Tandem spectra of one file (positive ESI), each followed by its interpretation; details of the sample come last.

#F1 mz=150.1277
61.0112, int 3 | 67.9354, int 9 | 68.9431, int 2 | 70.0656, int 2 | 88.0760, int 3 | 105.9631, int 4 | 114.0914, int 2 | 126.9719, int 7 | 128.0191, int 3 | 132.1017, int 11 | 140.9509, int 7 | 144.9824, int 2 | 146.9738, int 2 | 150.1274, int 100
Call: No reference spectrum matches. No confident formula. Small ions: 70.0656 C4H8N+. Eluted at 195 s.

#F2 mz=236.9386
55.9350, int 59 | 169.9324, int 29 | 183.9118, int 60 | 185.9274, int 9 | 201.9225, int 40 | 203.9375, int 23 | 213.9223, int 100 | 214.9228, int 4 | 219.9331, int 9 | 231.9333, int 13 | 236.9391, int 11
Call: Reads as inorganic or metal-containing ion. Eluted at 196 s.

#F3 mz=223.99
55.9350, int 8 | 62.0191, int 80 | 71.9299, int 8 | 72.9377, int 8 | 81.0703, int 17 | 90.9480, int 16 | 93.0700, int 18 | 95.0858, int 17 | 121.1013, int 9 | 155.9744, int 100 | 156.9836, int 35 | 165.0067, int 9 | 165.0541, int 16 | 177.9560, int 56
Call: Reads as inorganic or metal-containing ion. Eluted at 196 s.

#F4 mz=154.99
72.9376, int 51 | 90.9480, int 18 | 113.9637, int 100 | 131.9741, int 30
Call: Reads as inorganic or metal-containing ion. Eluted at 197 s.

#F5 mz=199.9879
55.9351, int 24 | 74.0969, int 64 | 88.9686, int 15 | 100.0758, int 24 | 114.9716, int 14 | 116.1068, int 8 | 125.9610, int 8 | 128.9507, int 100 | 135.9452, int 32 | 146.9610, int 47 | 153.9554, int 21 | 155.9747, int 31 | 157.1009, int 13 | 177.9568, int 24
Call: Reads as iron adduct ion (FeC5H8N2O3+). Eluted at 197 s.

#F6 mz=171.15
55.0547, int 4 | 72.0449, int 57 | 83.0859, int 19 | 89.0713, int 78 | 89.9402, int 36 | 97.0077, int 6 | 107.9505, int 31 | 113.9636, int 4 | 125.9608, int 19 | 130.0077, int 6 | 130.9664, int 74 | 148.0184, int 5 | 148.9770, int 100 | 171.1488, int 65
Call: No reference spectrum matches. No confident formula. Small ions: 89.0713 C3H9N2O+, 83.0859 C6H11+, 72.0449 C3H6NO+. Eluted at 197 s.

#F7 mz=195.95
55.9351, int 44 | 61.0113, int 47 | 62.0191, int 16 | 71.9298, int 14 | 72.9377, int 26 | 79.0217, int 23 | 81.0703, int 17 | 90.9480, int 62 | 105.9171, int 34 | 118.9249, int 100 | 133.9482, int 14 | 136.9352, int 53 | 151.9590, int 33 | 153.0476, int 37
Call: Reads as iron adduct ion (FeC4H4N4S+). A better scan would help confirm this. Eluted at 197 s.

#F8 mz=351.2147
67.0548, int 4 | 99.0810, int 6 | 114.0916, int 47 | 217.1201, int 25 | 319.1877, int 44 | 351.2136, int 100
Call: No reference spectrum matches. No confident formula. Small ions: 114.0916 C6H12NO+, 99.0810 C6H11O+, 67.0548 C5H7+. Eluted at 197 s.

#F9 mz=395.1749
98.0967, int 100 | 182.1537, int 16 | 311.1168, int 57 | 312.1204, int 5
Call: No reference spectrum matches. No confident formula. Small ions: 98.0967 C6H12N+. Eluted at 198 s.

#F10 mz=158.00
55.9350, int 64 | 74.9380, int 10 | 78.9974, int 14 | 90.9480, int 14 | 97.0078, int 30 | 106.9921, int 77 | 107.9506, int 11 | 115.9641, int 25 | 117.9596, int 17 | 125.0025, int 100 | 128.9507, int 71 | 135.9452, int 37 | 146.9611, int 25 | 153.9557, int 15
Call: Reads as inorganic or metal-containing ion. Eluted at 198 s.

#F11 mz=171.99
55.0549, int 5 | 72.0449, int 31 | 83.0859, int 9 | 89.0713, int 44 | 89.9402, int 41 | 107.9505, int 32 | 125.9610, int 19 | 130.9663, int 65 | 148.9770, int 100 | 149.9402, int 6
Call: Reads as inorganic or metal-containing ion. Eluted at 198 s.

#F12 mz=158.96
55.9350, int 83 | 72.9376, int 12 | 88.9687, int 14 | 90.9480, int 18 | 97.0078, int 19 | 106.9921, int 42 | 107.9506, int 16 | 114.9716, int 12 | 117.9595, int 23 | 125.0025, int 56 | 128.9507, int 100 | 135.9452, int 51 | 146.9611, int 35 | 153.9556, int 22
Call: Reads as inorganic or metal-containing ion. Eluted at 198 s.

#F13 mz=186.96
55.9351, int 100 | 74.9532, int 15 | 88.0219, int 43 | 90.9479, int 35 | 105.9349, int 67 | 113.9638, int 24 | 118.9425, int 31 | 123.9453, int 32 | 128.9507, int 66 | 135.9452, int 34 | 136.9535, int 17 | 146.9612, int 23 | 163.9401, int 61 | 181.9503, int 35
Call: Reads as inorganic or metal-containing ion. Eluted at 199 s.

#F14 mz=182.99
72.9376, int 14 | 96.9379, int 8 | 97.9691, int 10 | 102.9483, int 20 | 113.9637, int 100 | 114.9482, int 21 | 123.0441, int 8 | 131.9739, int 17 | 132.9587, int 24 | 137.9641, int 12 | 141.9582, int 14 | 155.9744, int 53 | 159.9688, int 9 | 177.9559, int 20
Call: Reads as inorganic or metal-containing ion. Eluted at 199 s.

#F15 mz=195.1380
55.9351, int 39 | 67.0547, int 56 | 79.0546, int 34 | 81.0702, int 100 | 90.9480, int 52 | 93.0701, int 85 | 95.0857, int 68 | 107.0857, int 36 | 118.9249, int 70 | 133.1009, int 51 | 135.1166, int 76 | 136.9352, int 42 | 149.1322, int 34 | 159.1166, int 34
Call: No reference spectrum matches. No confident formula. Small ions: 149.1322 C11H17+, 107.0857 C8H11+, 95.0857 C7H11+, 93.0701 C7H9+, 81.0702 C6H9+, 79.0546 C6H7+, 67.0547 C5H7+. Eluted at 199 s.

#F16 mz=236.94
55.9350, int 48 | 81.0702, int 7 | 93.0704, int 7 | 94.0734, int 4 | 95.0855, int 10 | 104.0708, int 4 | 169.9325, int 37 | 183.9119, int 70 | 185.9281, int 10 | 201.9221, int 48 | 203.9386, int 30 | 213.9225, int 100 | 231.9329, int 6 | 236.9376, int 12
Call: Reads as inorganic or metal-containing ion. Eluted at 200 s.

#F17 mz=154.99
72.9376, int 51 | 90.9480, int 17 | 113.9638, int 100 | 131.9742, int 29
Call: Reads as inorganic or metal-containing ion. Eluted at 200 s.

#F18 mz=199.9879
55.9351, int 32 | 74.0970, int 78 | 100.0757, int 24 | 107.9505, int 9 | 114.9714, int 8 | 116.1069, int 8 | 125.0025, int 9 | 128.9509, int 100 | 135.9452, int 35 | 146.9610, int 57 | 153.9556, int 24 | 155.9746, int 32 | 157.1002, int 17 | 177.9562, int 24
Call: Reads as iron adduct ion (FeC5H8N2O3+). Eluted at 200 s.

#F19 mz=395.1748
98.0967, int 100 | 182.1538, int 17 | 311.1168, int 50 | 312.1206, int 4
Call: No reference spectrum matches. No confident formula. Small ions: 98.0967 C6H12N+. Eluted at 201 s.

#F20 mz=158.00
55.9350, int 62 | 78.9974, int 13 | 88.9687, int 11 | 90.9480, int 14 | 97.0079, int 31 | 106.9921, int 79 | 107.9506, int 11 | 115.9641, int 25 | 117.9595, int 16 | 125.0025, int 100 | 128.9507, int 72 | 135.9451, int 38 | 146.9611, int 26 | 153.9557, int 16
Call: Reads as inorganic or metal-containing ion. Eluted at 201 s.

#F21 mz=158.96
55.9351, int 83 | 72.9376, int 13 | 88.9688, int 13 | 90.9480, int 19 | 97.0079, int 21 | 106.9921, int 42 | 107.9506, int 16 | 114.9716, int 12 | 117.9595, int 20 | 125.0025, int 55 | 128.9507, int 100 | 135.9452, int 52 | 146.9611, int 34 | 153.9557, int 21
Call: Reads as inorganic or metal-containing ion. Eluted at 202 s.

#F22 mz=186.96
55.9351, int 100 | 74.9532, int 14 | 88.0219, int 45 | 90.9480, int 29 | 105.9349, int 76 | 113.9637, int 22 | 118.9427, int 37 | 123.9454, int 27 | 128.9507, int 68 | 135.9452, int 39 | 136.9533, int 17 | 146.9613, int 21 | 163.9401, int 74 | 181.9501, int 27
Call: Reads as inorganic or metal-containing ion. Eluted at 202 s.

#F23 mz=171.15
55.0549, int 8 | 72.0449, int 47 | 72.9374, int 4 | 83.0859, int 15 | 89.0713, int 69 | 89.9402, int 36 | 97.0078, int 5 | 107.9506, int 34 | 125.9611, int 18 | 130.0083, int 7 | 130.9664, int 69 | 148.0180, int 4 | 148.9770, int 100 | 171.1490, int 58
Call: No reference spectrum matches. No confident formula. Small ions: 89.0713 C3H9N2O+, 83.0859 C6H11+, 72.0449 C3H6NO+, 55.0549 C4H7+. Eluted at 202 s.

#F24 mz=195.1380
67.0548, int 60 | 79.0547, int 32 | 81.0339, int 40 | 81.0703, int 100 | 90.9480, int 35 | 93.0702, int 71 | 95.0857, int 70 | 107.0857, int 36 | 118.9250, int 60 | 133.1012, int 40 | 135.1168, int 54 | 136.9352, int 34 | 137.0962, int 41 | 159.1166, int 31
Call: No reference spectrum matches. No confident formula. Small ions: 137.0962 C9H13O+, 107.0857 C8H11+, 95.0857 C7H11+, 93.0702 C7H9+, 81.0703 C6H9+, 81.0339 C5H5O+, 79.0547 C6H7+, 67.0548 C5H7+. Eluted at 203 s.

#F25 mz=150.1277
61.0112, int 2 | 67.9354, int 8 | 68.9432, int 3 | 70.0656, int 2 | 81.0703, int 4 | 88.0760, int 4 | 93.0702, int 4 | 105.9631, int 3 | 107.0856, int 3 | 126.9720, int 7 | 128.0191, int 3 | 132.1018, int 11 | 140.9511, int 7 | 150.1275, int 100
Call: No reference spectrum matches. No confident formula. Small ions: 107.0856 C8H11+, 93.0702 C7H9+, 81.0703 C6H9+, 70.0656 C4H8N+. Eluted at 203 s.

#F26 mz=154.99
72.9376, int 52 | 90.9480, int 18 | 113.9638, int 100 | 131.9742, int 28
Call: Reads as inorganic or metal-containing ion. Eluted at 204 s.

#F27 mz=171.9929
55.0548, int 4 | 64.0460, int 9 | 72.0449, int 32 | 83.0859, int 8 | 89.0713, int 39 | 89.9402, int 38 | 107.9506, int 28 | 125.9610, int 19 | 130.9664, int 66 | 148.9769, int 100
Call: Reads as inorganic or metal-containing ion. Eluted at 205 s.

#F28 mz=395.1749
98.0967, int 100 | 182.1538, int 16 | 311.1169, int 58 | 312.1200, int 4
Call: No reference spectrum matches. No confident formula. Small ions: 98.0967 C6H12N+. Eluted at 205 s.

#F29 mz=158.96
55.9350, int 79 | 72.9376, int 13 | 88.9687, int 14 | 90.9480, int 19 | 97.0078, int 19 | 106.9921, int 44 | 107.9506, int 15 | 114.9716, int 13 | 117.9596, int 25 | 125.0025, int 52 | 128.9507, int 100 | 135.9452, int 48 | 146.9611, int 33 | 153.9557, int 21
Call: Reads as inorganic or metal-containing ion. Eluted at 205 s.

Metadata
Source: Euphorbiaceae
Instrument: Q-Exactive Plus
Study design: A collection of crude ethyl acetate extracts from New Caledonian Euphorbiaceae plant species, profiled by untargeted LC-MS/MS for natural product discovery and molecular networking. Each run is a different plant sample, so there is no designed comparison between conditions.
Preparation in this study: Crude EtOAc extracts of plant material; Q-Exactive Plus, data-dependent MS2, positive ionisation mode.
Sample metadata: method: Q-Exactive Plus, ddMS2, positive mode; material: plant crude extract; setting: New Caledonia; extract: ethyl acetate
Project: New Caledonian Euphorbiaceae part1
